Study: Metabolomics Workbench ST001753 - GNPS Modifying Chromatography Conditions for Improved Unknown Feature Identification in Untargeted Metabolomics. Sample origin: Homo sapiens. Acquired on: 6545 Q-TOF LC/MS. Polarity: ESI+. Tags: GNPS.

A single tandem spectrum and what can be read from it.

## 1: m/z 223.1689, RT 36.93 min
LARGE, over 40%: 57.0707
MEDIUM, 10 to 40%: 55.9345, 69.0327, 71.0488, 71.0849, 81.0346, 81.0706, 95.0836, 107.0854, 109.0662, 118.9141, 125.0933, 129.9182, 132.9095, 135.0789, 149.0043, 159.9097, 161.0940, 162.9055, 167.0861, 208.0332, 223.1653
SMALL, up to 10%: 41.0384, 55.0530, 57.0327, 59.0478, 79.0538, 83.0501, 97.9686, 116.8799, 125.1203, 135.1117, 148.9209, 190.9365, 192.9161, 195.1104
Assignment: The ion is C14H23O2+.
